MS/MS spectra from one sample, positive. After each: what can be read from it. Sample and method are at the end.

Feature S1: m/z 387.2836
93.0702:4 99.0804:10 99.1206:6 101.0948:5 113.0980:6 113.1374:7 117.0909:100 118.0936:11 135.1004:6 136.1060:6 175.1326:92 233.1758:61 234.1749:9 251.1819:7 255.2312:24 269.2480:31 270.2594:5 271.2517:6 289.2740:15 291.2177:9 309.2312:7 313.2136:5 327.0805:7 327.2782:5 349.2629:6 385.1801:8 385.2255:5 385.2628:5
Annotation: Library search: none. Tentative formulas, best first: C20H39N2O5+ (69% of fragment height). Fragments with one fitting formula: 135.1004 C6H15O3+. RT 6.1 min.

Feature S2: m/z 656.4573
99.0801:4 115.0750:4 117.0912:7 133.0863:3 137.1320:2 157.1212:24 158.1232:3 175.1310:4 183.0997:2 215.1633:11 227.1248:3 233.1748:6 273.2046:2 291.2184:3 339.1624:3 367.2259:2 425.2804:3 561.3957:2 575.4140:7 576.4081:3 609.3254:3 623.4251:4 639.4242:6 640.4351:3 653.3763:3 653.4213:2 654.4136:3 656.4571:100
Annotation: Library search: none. No confident formula. Fragments with one fitting formula: 137.1320 C10H17+, 133.0863 C6H13O3+. RT 6.2 min.

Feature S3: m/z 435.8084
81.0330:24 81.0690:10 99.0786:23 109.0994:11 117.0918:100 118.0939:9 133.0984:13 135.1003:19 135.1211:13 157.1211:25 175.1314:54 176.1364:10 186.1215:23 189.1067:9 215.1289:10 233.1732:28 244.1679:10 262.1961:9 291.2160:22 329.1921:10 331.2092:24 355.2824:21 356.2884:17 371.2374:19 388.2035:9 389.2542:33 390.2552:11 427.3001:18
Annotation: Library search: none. No confident formula. Fragments with one fitting formula: 135.1003 C6H15O3+, 117.0918 C6H13O2+. RT 6.4 min.

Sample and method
Organism listed for the study: Homo sapiens
Instrument: maXis
Preparation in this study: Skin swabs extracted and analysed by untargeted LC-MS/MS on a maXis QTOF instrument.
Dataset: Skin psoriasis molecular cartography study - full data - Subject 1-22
